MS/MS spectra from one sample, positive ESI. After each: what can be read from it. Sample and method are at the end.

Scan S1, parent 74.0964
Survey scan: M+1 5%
  74.0965;100 <C4H12N+ precursor>
  57.0702;5 <C4H9+ loss of NH3>
  59.9552;1
Identity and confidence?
Ion formula C4H12N+; adduct and structure open. A better scan would help confirm this. RT = 2.1 min CE 57.

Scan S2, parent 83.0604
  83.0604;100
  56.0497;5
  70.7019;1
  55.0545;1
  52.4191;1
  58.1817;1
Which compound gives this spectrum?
Ion formula C4H7N2+; adduct and structure open. A better scan would help confirm this. RT = 2.1 min CE 57.

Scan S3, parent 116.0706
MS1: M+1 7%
  116.0707;100 <C5H10NO2+ precursor>
  70.0652;80 <C4H8N+ loss of CH2O2>
  74.0965;48
  72.0445;31 <C3H6NO+ loss of C2H4O>
  60.0447;15 <C2H6NO+ loss of C3H4O>
  88.0759;7 <C4H10NO+ loss of CO>
  72.0558;5
  63.0593;5
What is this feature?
[M+H]+ of C5H9NO2; probably Proline, O=C(O)C1CCCN1 or a near isomer. RT = 2.1 min CE 57.
Possible structures for C5H9NO2 [M+H]+ (probability): Proline, O=C(O)C1CCCN1: 19% | 2-(prop-1-enylamino)acetic acid, CC=CNCC(=O)O: 3% | none of these: 78%

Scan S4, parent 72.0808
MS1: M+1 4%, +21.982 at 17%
  72.0808;100 <C4H10N+ precursor>
  55.0545;41 <C4H7+ loss of NH3>
  57.0575;22
  55.0569;8
Identity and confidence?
Ion formula C4H10N+; adduct and structure open. May be an in-source fragment. RT = 2.2 min CE 57.

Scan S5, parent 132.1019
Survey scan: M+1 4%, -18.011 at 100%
  86.0964;100 <C5H12N+ loss of CH2O2>
  132.1021;12 <C6H14NO2+ precursor>
  75.3624;11
  93.5582;11
  58.7024;10
Which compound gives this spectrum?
C6H14NO2+; most likely C6H13NO2 as [M+H]+. No structure assigned. A better scan would help confirm this. RT = 2.2 min CE 57.
Possible structures for C6H13NO2 [M+H]+ (probability): Isoleucine, CCC(C)C(N)C(=O)O: 25% | Leucine, CC(C)CC(N)C(=O)O: 4% | none of these: 71%

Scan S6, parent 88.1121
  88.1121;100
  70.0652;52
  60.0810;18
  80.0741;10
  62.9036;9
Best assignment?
Ion formula C5H14N+; adduct and structure open. A better scan would help confirm this. The spectrum may be mixed. RT = 2.2 min CE 57.

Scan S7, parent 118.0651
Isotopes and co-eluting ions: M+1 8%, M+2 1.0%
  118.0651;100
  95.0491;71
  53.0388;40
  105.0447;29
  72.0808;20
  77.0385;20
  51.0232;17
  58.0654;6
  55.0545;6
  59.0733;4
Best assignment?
Ion formula C8H8N+; adduct and structure open. RT = 2.2 min CE 57.

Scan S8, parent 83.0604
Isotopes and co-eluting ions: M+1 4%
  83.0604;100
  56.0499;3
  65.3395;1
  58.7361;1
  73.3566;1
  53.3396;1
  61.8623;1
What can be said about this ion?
Ion formula C4H7N2+; adduct and structure open. A better scan would help confirm this. RT = 2.2 min CE 57.

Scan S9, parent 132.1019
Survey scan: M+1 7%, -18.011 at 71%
  86.0966;100 <C5H12N+ loss of CH2O2>
  90.9032;17
  115.8963;14
  129.4859;10
Which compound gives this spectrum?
C6H14NO2+; most likely C6H13NO2 as [M+H]+. No structure assigned. RT = 2.2 min CE 57.
Possible structures for C6H13NO2 [M+H]+ (probability): Isoleucine, CCC(C)C(N)C(=O)O: 27% | Leucine, CC(C)CC(N)C(=O)O: 4% | none of these: 69%

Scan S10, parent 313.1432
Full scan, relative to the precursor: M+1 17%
  91.0542;100 <C7H7+>
  149.0232;29 <C8H5O3+ loss of C11H16O>
  65.0387;15 <C5H5+>
  118.4127;4
  244.4500;3
  115.3966;3
  68.6802;3
  74.1345;3
Annotation?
[M+H]+ of C19H20O4; probably Benzyl butyl phthalate, CCCCOC(=O)c1ccccc1C(=O)OCc1ccccc1 or a near isomer. RT = 2.3 min CE 57.
Possible structures for C19H20O4 [M+H]+ (probability): Benzyl butyl phthalate, CCCCOC(=O)c1ccccc1C(=O)OCc1ccccc1: 85% | none of these: 15%

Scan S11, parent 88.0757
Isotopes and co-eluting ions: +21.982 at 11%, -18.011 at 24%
  88.0757;100 <C4H10NO+ precursor>
  70.0651;25 <C4H8N+ loss of H2O>
  51.9277;4
Best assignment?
Ion formula C4H10NO+; adduct and structure open. A better scan would help confirm this. RT = 2.3 min CE 57.
Possible structures for C4H9NO [M+H]+ (probability): 2-(1-Aziridinyl)ethanol, OCCN1CC1: 5% | 2-aminobut-3-en-2-ol, C=CC(C)(N)O: 4% | (1-methylaziridin-2-yl)methanol, CN1CC1CO: 4% | 3-aminobut-3-en-2-ol, C=C(N)C(C)O: 3% | none of these: 84%

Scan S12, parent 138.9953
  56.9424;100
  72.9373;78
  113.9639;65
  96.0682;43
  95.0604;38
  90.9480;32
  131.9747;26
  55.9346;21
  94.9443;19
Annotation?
Reads as inorganic or metal-containing ion. RT = 2.3 min CE 57.

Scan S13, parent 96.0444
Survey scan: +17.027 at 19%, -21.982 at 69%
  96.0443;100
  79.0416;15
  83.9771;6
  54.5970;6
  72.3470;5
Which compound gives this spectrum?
Ion formula C5H6NO+; adduct and structure open. A better scan would help confirm this. RT = 2.3 min CE 57.

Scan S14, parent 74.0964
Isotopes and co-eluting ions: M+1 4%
  74.0964;100 <C4H12N+ precursor>
  57.0701;6 <C4H9+ loss of NH3>
  56.0497;4
  62.0117;1
What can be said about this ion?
Ion formula C4H12N+; adduct and structure open. May be an in-source fragment. RT = 2.3 min CE 57.

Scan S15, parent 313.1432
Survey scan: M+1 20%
  91.0542;100 <C7H7+>
  149.0234;26 <C8H5O3+ loss of C11H16O>
  65.0388;15 <C5H5+>
  104.8918;3
  91.9217;3
  142.0784;3
  108.0461;2
  268.9854;2
Identity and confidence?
[M+H]+ of C19H20O4; probably Benzyl butyl phthalate, CCCCOC(=O)c1ccccc1C(=O)OCc1ccccc1 or a near isomer. RT = 2.4 min CE 57.
Possible structures for C19H20O4 [M+H]+ (probability): Benzyl butyl phthalate, CCCCOC(=O)c1ccccc1C(=O)OCc1ccccc1: 84% | none of these: 16%

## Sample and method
Organism: Homo sapiens
MS platform: Thermo Q Exactive HF hybrid Orbitrap
Treatment: mock infection (DMEM only)
Time: 4 days
Strain: A549
Material: A549 cells
Run details: genotype: Human
Title: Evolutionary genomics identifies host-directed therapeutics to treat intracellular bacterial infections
